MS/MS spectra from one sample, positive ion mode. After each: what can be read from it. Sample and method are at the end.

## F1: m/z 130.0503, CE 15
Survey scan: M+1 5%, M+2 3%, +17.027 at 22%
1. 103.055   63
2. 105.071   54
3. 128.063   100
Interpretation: Tentative composition C5H8NO3+. A better scan would help confirm this. Some main peaks are unassigned, so the spectrum may be mixed. Observed at 5.8 min.

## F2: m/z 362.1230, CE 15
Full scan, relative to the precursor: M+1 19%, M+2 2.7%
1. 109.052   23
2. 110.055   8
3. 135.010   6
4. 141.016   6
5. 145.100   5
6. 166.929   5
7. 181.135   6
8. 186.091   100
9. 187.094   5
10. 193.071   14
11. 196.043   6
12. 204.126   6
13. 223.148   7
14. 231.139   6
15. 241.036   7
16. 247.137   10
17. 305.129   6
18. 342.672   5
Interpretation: Tentative composition C18H20NO7+. Confidence 0.58. Observed at 5.8 min.
Fragment ions: 241.036 C10H9O7+ (C8H11N lost); 231.139 C15H19O2+ (C3HNO5 lost); 193.071 C7H13O6+ (C11H7NO lost); 186.091 C12H12NO+ (C6H8O6 lost)

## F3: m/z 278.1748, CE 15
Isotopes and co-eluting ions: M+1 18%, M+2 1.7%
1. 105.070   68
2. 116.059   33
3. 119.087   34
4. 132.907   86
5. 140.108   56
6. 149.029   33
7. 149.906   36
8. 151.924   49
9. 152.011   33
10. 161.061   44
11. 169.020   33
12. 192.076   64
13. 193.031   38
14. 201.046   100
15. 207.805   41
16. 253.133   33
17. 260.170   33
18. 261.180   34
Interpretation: Tentative composition C16H24NO3+. Some main peaks are unassigned, so the spectrum may be mixed. Observed at 5.9 min.

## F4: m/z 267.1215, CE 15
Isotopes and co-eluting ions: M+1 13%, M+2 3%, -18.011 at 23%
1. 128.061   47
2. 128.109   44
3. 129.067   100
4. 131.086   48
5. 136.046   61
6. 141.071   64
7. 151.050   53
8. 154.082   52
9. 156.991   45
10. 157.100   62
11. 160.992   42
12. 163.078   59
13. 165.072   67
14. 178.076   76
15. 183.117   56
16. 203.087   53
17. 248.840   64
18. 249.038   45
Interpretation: Tentative composition C14H19O5+. A better scan would help confirm this. Some main peaks are unassigned, so the spectrum may be mixed. Observed at 5.9 min.

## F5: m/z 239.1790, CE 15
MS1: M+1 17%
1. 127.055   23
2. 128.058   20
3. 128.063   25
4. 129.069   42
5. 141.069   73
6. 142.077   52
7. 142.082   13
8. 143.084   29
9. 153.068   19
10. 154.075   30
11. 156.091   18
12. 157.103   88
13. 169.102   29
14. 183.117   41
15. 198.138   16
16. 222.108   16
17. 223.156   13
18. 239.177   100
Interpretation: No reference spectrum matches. Formula: undetermined. Mass differences fit C4H8 to 183.117. By mass alone: 169.102 C13H13+, 127.055 C10H7+. Observed at 5.9 min.

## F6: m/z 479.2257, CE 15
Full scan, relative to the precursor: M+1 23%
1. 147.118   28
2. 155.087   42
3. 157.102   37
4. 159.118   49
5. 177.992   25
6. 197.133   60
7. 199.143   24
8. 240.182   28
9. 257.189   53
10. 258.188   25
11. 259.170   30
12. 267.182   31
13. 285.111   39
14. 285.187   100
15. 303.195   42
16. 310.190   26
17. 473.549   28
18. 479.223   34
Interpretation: Tentative composition C25H35O9+. Confidence 0.53. Observed at 5.9 min.
Fragment ions: 479.223 C25H35O9+ (precursor); 303.195 C19H27O3+ (C6H8O6 lost); 285.187 C19H25O2+ (C6H10O7 lost); 285.111 C17H17O4+ (C8H18O5 lost); 267.182 C12H27O6+; 259.170 C17H23O2+; 257.189 C18H25O+; 197.133 C15H17+; 159.118 C12H15+; 157.102 C12H13+; 155.087 C12H11+; 147.118 C11H15+

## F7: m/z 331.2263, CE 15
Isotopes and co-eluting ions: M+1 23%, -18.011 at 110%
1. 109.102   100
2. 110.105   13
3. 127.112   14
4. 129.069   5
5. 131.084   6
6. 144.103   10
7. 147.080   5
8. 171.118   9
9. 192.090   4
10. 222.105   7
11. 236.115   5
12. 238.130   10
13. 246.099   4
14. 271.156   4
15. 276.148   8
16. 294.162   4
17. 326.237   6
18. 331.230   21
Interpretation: Tentative composition C21H31O3+. Confidence 0.81. Observed at 6.0 min.
Fragment ions: 331.230 C21H31O3+ (precursor); 171.118 C13H15+ (C8H16O3 lost); 147.080 C10H11O+ (C11H20O2 lost); 131.084 C10H11+; 129.069 C10H9+; 127.112 C8H15O+; 109.102 C8H13+

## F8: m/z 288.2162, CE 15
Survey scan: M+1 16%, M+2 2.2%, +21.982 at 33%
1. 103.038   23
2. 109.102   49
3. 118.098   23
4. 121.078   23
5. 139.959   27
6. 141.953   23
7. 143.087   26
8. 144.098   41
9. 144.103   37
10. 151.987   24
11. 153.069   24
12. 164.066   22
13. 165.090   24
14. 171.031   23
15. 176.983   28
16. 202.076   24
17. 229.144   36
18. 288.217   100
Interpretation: Tentative composition C15H30NO4+. Some main peaks are unassigned, so the spectrum may be mixed. Observed at 6.0 min.

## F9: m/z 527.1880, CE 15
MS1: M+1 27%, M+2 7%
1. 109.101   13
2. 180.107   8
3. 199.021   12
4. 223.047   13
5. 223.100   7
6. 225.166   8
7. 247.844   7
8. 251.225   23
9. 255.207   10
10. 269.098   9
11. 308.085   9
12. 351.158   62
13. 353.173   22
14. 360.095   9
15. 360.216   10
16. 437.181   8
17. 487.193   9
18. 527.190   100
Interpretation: Tentative composition C26H32NaO10+. Confidence 0.54. Observed at 6.0 min.
Fragment ions: 527.190 C26H32NaO10+ (precursor); 351.158 C20H24NaO4+ (C6H8O6 lost); 225.166 C17H21+; 223.047 C7H11O8+; 199.021 C6H8NaO6+; 109.101 C8H13+

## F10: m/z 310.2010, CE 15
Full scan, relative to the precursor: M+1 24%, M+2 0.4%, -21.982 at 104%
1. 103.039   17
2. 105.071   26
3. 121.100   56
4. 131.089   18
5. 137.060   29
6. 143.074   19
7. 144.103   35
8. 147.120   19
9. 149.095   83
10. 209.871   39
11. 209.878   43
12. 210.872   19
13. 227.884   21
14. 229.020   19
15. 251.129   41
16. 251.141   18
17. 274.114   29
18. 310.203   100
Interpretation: Tentative composition C17H28NO4+. Some main peaks are unassigned, so the spectrum may be mixed. Observed at 6.1 min.

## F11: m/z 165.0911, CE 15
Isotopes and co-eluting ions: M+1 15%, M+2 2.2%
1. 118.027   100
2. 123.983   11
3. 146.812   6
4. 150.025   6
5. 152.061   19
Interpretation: Ion formula C10H13O2+; adduct and structure open. A better scan would help confirm this. Some main peaks are unassigned, so the spectrum may be mixed. Observed at 6.1 min.

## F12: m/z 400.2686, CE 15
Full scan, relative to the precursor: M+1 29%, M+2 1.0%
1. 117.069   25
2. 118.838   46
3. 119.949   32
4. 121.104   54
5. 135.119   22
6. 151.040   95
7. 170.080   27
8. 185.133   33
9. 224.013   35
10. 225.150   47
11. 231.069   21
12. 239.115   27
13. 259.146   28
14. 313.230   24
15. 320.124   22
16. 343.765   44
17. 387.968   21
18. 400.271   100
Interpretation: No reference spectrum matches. Formula: undetermined. Observed at 6.1 min.

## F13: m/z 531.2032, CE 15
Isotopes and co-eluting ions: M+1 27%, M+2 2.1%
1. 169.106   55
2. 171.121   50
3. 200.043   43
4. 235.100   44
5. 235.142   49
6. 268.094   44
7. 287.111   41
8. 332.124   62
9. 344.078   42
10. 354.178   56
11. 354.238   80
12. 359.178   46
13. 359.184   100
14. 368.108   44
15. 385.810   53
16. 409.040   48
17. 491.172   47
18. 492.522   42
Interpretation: Tentative composition C22H36NaO13+. A better scan would help confirm this. Observed at 6.1 min.

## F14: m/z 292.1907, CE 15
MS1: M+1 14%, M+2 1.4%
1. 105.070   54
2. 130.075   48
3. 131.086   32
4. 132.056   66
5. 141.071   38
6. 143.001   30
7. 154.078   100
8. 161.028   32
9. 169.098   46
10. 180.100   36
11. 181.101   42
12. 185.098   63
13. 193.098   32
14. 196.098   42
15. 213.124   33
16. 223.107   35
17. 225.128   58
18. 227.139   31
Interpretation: Tentative composition C17H26NO3+. Some main peaks are unassigned, so the spectrum may be mixed. Observed at 6.1 min.

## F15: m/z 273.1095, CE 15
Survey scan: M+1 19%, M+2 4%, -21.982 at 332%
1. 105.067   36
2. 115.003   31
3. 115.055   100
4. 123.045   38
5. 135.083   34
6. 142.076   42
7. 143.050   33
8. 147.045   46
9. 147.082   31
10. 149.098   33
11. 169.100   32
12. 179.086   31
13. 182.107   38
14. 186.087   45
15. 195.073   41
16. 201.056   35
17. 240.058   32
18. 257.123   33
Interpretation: Ion formula C14H18NaO4+; adduct and structure open. This ion alone may not settle the call. Observed at 6.2 min.

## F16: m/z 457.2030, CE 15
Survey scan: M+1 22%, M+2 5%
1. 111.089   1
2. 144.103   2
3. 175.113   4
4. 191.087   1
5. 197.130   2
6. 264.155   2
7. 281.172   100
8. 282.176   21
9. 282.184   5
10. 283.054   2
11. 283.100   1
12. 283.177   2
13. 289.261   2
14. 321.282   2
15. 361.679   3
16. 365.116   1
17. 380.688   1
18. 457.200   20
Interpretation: Reads as metal adduct ion. Confidence 0.64. Observed at 6.2 min.

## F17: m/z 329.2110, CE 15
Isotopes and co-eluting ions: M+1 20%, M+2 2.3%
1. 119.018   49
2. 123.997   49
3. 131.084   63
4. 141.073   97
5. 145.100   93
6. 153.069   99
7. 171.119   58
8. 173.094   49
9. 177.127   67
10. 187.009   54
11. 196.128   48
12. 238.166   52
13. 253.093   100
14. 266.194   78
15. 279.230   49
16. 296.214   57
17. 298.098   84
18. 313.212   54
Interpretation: Tentative composition C21H29O3+. Some main peaks are unassigned, so the spectrum may be mixed. Observed at 6.3 min.

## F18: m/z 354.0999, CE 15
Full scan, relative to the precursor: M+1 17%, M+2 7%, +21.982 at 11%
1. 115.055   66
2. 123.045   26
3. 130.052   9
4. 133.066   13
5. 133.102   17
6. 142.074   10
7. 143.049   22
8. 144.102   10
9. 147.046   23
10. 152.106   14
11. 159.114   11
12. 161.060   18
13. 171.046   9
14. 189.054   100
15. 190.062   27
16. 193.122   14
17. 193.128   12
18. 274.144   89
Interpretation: C16H20NO6S+; most likely C16H19NO6S as [M+H]+. No structure assigned. A better scan would help confirm this. Confidence 0.88. Observed at 6.3 min.
Fragment ions: 274.144 C16H20NO3+ (SO3 lost); 193.122 C12H17O2+ (C4H3NO4S lost); 189.054 C11H9O3+ (C5H11NO3S lost); 171.046 C8H11O2S+ (C8H9NO4 lost); 161.060 C10H9O2+ (C6H11NO4S lost); 152.106 C9H14NO+; 147.046 C9H7O2+; 144.102 C7H14NO2+; 143.049 C10H7O+; 133.102 C10H13+; 133.066 C9H9O+; 123.045 C7H7O2+; 115.055 C9H7+

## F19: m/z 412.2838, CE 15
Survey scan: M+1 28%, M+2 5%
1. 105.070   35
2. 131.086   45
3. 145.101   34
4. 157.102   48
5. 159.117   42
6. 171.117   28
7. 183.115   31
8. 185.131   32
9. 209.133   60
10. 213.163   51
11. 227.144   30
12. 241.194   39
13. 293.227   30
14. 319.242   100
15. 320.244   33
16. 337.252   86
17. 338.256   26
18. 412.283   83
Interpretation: C26H38NO3+; most likely C26H41NO5 as [M+H-2H2O]+. No structure assigned. Likely class: Steroids and steroid derivatives. Confidence 0.85. Observed at 6.4 min.
Fragment ions: 412.283 C26H38NO3+ (precursor); 337.252 C24H33O+ (C2H5NO2 lost); 319.242 C24H31+ (C2H7NO3 lost); 293.227 C22H29+ (C4H9NO3 lost); 241.194 C18H25+ (C8H13NO3 lost); 227.144 C16H19O+ (C10H19NO2 lost); 213.163 C16H21+ (C10H17NO3 lost); 209.133 C16H17+; 185.131 C14H17+; 171.117 C13H15+; 159.117 C12H15+; 157.102 C12H13+; 145.101 C11H13+; 131.086 C10H11+; 105.070 C8H9+

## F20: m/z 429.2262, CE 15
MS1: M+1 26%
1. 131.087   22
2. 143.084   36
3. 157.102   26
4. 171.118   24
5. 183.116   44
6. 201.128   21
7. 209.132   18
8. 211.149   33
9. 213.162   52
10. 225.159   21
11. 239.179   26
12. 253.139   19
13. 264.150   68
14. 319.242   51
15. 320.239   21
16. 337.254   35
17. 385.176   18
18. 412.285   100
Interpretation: Tentative composition C25H33O6+. A better scan would help confirm this. Confidence 0.78. Observed at 6.4 min.
Fragment ions: 239.179 C18H23+ (C7H10O6 lost); 211.149 C16H19+; 209.132 C16H17+; 201.128 C14H17O+; 183.116 C14H15+; 171.118 C13H15+; 157.102 C12H13+; 131.087 C10H11+

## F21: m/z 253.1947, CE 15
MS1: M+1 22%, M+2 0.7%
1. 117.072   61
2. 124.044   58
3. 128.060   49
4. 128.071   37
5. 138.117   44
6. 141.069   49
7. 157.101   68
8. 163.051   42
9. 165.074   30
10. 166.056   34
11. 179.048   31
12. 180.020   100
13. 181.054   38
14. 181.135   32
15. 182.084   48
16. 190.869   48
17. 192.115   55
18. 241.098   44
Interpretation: Tentative composition C19H25+. This ion alone may not settle the call. Some main peaks are unassigned, so the spectrum may be mixed. Observed at 6.4 min.

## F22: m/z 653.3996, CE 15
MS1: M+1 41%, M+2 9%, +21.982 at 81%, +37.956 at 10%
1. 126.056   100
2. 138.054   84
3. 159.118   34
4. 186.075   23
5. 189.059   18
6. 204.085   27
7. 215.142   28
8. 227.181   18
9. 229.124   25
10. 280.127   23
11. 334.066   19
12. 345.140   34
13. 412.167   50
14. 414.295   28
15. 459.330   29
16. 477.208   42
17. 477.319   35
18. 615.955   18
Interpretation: C34H57N2O10+; most likely C34H56N2O10 as [M+H]+. No structure assigned. Likely class: Steroids and steroid derivatives. A better scan would help confirm this. Confidence 0.92. Observed at 6.5 min.
Fragment ions: 345.140 C25H17N2+; 229.124 C15H17O2+; 227.181 C17H23+; 215.142 C15H19O+; 186.075 C8H12NO4+; 159.118 C12H15+; 126.056 C6H8NO2+
Candidates for C34H56N2O10 [M+H]+, with the chance of each: CC(=O)NC1C(OC2CC3CC(O)CCC3(C)C3CCC4(C)C(C(C)CCC(=O)NCC(=O)O)CCC4C23)OC(CO)C(O)C1O: 0.30; CC(=O)NC1C(OC2CCC3(C)C(C2)CC(O)C2C3CCC3(C)C(C(C)CCC(=O)NCC(=O)O)CCC23)OC(CO)C(O)C1O: 0.18; not listed: 0.52

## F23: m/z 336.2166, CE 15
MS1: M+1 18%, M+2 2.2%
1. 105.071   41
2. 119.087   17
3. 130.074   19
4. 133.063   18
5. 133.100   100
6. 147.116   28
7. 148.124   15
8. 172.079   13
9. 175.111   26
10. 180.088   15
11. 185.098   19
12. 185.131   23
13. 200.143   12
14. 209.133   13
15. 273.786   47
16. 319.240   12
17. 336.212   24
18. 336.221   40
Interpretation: Tentative composition C19H30NO4+. A better scan would help confirm this. Confidence 0.82. Observed at 6.5 min.
Fragment ions: 336.221 C19H30NO4+ (precursor); 209.133 C16H17+ (C3H13NO4 lost); 200.143 C14H18N+ (C5H12O4 lost); 185.131 C14H17+ (C5H13NO4 lost); 175.111 C12H15O+ (C7H15NO3 lost); 147.116 C11H15+ (C8H15NO4 lost); 133.100 C10H13+; 105.071 C8H9+

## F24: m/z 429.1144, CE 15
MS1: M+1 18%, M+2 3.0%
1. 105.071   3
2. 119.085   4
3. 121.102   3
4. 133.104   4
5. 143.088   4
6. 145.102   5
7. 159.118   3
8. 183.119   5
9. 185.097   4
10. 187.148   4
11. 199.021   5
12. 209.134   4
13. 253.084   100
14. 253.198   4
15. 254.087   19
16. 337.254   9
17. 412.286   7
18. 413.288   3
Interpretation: Tentative composition C20H22NaO9+. A better scan would help confirm this. Confidence 0.79. Observed at 6.5 min.
Fragment ions: 253.084 C14H14NaO3+ (C6H8O6 lost); 199.021 C6H8NaO6+; 187.148 C14H19+; 185.097 C13H13O+; 145.102 C11H13+; 119.085 C9H11+

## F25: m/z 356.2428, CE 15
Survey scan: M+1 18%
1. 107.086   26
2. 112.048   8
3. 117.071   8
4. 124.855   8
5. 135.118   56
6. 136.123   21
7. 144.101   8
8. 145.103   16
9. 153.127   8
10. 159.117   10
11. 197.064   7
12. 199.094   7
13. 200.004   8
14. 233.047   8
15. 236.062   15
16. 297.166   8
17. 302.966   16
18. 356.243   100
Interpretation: Tentative composition C19H34NO5+. A better scan would help confirm this. Observed at 6.6 min.

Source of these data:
Instrument: Waters SYNAPT G2-S
